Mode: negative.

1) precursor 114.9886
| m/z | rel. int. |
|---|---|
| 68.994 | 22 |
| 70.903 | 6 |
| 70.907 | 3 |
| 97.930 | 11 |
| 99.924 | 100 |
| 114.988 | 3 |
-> Likely inorganic or metal-containing ion. This scan alone may not settle the call. The spectrum may be mixed. tR 16.1 min. Energy setting: 21.5.

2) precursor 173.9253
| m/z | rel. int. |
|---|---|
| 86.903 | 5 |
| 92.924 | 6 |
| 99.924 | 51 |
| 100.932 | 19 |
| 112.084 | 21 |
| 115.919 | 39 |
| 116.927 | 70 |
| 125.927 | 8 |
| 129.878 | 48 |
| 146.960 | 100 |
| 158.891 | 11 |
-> Likely inorganic or metal-containing ion. tR 16.1 min. Energy setting: 21.5.

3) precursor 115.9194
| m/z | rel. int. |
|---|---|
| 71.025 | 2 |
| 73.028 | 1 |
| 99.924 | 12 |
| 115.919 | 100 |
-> Likely inorganic or metal-containing ion. This scan alone may not settle the call. tR 16.1 min. Energy setting: 21.5.

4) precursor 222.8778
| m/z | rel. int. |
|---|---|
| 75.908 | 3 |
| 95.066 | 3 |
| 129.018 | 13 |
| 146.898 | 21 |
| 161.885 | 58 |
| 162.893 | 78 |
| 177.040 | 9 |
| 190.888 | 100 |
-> Likely inorganic or metal-containing ion. tR 16.1 min. Energy setting: 21.5.

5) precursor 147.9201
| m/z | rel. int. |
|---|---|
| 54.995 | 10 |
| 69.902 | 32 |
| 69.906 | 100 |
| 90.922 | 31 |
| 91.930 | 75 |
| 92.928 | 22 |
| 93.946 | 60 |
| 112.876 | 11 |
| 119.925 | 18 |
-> Likely inorganic or metal-containing ion. tR 16.1 min. Energy setting: 21.5.

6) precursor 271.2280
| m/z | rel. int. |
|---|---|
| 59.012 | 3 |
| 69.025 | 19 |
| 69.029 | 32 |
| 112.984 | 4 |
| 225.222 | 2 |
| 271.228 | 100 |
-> Best ion formula, uncertain: C16H31O3-. tR 16.1 min. Energy setting: 21.5.

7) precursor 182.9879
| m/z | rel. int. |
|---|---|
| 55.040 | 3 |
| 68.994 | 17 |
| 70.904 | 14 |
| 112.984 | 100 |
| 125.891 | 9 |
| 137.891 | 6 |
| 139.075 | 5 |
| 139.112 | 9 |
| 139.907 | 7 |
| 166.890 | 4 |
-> Likely inorganic or metal-containing ion. tR 16.1 min. Energy setting: 21.5.

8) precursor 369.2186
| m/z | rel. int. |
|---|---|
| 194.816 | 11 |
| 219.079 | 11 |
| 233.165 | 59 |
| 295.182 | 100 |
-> Best ion formula, uncertain: C22H29N2O3-. tR 16.1 min. Energy setting: 21.5.
Annotated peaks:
233.165 = C14H21N2O- (C8H8O2 lost)
295.182 = C19H23N2O- (C3H6O2 lost)

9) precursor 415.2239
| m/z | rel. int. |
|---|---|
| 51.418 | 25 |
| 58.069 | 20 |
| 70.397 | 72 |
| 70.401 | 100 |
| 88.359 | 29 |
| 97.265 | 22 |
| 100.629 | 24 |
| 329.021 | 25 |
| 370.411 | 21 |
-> Best ion formula, uncertain: C23H31N2O5-. Another ion of the same compound would help confirm this. Some main peaks are unassigned, so the spectrum may be mixed. tR 16.2 min. Energy setting: 21.5.

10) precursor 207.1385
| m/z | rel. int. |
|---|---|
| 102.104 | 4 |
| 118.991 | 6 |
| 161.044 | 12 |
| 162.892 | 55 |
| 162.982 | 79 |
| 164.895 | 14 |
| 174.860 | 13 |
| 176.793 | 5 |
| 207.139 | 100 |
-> Likely inorganic or metal-containing ion. The spectrum may be mixed. tR 16.2 min. Energy setting: 21.5.

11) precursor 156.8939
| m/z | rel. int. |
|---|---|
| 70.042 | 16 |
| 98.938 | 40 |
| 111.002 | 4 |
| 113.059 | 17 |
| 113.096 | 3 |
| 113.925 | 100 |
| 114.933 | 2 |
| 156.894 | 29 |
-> Likely inorganic or metal-containing ion. The spectrum may be mixed. tR 16.2 min. Energy setting: 21.5.

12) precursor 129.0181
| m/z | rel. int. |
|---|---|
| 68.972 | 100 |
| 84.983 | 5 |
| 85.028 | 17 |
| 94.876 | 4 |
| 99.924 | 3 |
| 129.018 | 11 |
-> Likely inorganic or metal-containing ion. This scan alone may not settle the call. The spectrum may be mixed. tR 16.2 min. Energy setting: 21.5.

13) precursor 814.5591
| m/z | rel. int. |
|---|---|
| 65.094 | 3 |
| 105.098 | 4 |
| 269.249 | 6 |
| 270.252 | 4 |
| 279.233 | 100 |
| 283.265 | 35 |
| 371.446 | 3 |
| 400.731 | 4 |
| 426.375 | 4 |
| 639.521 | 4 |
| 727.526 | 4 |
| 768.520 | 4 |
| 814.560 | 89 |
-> Best ion formula, uncertain: C42H82NNaO10P-. Another ion of the same compound would help confirm this. tR 16.3 min. Energy setting: 21.5.
Annotated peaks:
269.249 = C17H33O2-
279.233 = C18H31O2-
283.265 = C18H35O2-
814.560 = precursor

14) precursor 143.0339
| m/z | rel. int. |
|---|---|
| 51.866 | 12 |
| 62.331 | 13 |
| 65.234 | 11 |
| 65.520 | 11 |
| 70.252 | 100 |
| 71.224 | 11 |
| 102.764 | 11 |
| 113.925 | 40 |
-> Likely inorganic or metal-containing ion. This scan alone may not settle the call. The spectrum may be mixed. tR 16.3 min. Energy setting: 21.5.

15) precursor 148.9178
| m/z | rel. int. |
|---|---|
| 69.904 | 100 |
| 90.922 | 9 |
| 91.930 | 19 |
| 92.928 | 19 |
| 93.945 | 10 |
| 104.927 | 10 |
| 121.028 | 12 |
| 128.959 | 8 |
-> Likely inorganic or metal-containing ion. tR 16.3 min. Energy setting: 21.5.

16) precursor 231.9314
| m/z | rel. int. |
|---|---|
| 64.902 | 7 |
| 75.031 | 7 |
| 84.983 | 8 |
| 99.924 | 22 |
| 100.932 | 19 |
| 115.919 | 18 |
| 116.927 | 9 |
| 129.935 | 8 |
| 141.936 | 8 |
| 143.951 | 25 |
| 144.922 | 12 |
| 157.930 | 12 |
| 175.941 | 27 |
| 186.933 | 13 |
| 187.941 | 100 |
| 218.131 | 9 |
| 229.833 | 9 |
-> Likely inorganic or metal-containing ion. tR 16.4 min. Energy setting: 21.5.

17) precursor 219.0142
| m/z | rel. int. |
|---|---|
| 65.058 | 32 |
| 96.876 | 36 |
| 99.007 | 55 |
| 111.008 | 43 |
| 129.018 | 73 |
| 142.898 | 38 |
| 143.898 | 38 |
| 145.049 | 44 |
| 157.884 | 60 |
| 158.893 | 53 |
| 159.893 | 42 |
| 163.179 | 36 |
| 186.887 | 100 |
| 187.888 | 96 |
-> Likely inorganic or metal-containing ion. tR 16.4 min. Energy setting: 21.5.

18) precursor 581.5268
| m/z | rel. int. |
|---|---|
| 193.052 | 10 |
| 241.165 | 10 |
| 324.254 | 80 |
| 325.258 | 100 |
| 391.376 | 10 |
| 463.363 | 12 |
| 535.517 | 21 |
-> Best ion formula, uncertain: C35H69N2O4-. This scan alone may not settle the call. Some main peaks are unassigned, so the spectrum may be mixed. tR 16.4 min. Energy setting: 21.5.

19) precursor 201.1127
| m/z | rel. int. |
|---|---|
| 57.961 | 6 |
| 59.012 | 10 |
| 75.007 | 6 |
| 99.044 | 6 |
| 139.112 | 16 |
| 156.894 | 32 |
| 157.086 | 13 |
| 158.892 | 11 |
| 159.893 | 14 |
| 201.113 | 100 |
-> The ion is C10H17O4-. The spectrum may be mixed. tR 16.4 min. Energy setting: 21.5.

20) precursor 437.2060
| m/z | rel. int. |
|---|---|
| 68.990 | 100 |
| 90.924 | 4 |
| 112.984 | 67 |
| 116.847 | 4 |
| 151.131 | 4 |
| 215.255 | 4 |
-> Best ion formula, uncertain: C23H30N2NaO5-. Another ion of the same compound would help confirm this. Some main peaks are unassigned, so the spectrum may be mixed. tR 16.4 min. Energy setting: 21.5.

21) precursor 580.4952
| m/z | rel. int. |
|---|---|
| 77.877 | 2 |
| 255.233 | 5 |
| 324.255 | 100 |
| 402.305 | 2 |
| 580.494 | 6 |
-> Best ion formula, uncertain: C35H66NO5-. tR 16.4 min. Energy setting: 21.5.
Annotated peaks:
255.233 = C16H31O2-
324.255 = C19H34NO3-
580.494 = precursor

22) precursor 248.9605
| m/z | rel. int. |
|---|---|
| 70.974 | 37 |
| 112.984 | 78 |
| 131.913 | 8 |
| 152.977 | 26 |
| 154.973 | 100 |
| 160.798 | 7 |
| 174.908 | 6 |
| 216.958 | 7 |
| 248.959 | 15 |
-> Likely inorganic or metal-containing ion. tR 16.5 min. Energy setting: 21.5.

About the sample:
Organism or sample type: Solanum lycopersicum
Acquired on: Thermo Q Exactive Plus Orbitrap
Preparation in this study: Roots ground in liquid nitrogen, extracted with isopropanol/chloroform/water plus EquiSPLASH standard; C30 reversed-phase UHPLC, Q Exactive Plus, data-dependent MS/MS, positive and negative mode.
Treatment: hypoxia (48 h waterlogging)
Material: roots
Extract: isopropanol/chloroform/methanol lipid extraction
Method: C30 reversed phase, negative mode
Strain: Moneymaker
Study: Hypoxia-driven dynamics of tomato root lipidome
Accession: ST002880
